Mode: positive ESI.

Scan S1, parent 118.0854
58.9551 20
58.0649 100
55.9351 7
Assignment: The ion is C5H12NO2+. Retention time: 25 s.
Fragment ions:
  m/z 58.0649 C3H8N+ loss of C2H4O2

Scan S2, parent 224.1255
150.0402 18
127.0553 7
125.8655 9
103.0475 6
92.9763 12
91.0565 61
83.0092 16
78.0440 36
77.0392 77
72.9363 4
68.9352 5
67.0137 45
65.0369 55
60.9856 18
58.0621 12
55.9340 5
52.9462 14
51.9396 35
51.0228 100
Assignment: The ion is C12H18NO3+. This scan alone may not settle the call. Much of the strong signal is not assigned to this ion. Retention time: 34 s.

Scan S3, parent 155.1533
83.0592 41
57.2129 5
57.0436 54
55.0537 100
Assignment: Ion C9H19N2+, likely [M+H]+ of C9H18N2; structure open. Retention time: 60 s.
Candidates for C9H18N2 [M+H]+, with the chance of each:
  0.07 2-(2,3,3-trimethylbutan-2-ylamino)acetonitrile, CC(C)(C)C(C)(C)NCC#N
  0.03 5,5-di(propan-2-yl)-1,4-dihydroimidazole, CC(C)C1(C(C)C)CN=CN1
  0.90 something else
Fragment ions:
  m/z 55.0537 C4H7+
  m/z 57.0436 C2H5N2+ loss of C7H14
  m/z 83.0592 C4H7N2+ loss of C5H12

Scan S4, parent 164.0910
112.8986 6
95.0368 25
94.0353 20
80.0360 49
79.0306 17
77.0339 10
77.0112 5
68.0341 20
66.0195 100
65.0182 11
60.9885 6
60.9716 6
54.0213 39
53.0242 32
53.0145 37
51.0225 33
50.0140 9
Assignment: Ion C7H10N5+, likely [M+H]+ of C7H9N5; structure open. Retention time: 35 s.
Candidates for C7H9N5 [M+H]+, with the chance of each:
  0.24 6-dimethylaminopurine, CN(C)c1ncnc2nc[nH]c12
  0.76 something else
Fragment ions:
  m/z 51.0225 C4H3+
  m/z 53.0145 C2HN2+

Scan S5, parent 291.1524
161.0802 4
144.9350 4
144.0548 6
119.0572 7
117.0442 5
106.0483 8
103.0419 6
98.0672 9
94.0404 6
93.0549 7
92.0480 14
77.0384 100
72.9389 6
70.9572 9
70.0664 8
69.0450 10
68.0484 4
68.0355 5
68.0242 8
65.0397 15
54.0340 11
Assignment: Small ions: 106.0483 C3H8NO3+, 70.0664 C4H8N+, 69.0450 C3H5N2+, 65.0397 C5H5+, 54.0340 C3H4N+. Retention time: 64 s.

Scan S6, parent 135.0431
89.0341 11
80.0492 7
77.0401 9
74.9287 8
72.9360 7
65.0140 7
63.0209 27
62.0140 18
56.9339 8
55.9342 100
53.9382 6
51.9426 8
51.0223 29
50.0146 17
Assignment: Ion formula probably C8H7O2+. Much of the strong signal is not assigned to this ion. Retention time: 24 s.

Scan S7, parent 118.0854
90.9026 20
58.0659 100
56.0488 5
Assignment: The ion is C5H12NO2+. Retention time: 63 s.
Fragment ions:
  m/z 56.0488 C3H6N+ loss of C2H6O2
  m/z 58.0659 C3H8N+ loss of C2H4O2

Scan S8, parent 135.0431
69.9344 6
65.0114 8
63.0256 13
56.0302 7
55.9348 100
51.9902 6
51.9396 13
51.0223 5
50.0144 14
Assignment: Ion formula probably C8H7O2+. Another ion of the same compound would help confirm this. Much of the strong signal is not assigned to this ion. Retention time: 49 s.

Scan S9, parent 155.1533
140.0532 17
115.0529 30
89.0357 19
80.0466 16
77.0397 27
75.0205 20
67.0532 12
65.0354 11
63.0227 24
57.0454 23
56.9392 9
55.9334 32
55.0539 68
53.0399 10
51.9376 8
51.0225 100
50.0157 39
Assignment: Ion C9H19N2+, likely [M+H]+ of C9H18N2; structure open. Retention time: 58 s.
Fragment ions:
  m/z 51.0225 C4H3+
  m/z 53.0399 C4H5+
  m/z 55.0539 C4H7+
  m/z 57.0454 C2H5N2+ loss of C7H14
  m/z 63.0227 C5H3+ loss of C4H16N2
  m/z 67.0532 C5H7+ loss of C4H12N2
  m/z 77.0397 C6H5+ loss of C3H14N2

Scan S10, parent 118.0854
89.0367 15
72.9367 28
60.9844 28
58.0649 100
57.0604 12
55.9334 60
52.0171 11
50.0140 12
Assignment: The ion is C5H12NO2+. Much of the strong signal is not assigned to this ion. Retention time: 35 s.

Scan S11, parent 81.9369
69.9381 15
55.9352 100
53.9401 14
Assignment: Reads as inorganic or metal-containing ion. Retention time: 52 s.

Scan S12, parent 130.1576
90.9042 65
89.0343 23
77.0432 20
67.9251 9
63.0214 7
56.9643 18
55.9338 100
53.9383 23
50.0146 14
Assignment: Ion formula probably C8H20N+. This scan alone may not settle the call. Much of the strong signal is not assigned to this ion. Retention time: 25 s.

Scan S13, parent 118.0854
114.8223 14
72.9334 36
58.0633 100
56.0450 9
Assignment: The ion is C5H12NO2+. Retention time: 11 s.
Fragment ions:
  m/z 58.0633 C3H8N+ loss of C2H4O2

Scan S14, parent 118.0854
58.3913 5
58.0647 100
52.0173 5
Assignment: The ion is C5H12NO2+. This scan alone may not settle the call. Retention time: 6 s.
Fragment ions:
  m/z 52.0173 C3H2N+ loss of C2H10O2
  m/z 58.0647 C3H8N+ loss of C2H4O2

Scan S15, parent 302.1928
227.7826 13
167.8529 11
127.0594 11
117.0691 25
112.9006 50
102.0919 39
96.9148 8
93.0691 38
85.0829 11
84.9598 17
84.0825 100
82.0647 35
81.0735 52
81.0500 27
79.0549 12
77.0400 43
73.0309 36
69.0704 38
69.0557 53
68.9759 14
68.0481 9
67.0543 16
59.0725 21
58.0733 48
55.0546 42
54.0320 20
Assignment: Ion formula probably C15H28NO5+. This scan alone may not settle the call. Retention time: 43 s.

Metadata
Organism or sample type: Antarctic bacteria
Acquired on: Agilent QTOF
Study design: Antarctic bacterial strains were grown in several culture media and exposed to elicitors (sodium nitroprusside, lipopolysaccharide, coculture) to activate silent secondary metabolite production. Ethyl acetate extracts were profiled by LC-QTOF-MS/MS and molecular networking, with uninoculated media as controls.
Sample metadata: medium: YES
Study: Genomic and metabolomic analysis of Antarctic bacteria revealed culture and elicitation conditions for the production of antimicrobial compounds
Tags: Metabolome, Antarctic, Bacteria
